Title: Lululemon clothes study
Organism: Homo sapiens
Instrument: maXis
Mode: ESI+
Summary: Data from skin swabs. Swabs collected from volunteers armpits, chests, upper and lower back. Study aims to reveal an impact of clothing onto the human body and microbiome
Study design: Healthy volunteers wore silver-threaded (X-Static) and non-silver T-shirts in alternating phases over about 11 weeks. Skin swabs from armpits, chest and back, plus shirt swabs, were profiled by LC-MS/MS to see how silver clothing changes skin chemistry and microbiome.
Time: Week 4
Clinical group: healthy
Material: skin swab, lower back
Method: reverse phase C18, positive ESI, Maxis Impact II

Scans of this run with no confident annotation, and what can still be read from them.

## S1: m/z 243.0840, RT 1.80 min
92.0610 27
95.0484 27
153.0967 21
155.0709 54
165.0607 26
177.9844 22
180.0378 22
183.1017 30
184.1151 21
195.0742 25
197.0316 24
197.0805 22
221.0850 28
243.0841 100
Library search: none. No confident formula. Precursor loses CH2O2 to 197.0805.

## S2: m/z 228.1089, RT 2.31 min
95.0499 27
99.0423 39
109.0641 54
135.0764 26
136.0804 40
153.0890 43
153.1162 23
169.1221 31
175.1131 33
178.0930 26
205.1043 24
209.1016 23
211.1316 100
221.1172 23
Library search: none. No confident formula.

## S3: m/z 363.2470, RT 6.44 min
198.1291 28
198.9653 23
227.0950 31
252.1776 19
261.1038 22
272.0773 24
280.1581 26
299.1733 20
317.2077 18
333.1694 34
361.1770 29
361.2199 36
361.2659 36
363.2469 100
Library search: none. No confident formula. Precursor loses C2H6O to 317.2077.

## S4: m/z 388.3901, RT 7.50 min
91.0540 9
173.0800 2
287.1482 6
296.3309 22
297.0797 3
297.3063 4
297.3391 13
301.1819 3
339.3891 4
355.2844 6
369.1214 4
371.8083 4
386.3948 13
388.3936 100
Likely N-Benzyldimethylstearyl ammonium, CCCCCCCCCCCCCCCCCC[N+](C)(C)Cc1ccccc1 or a close isomer (C27H50N, [M]+).
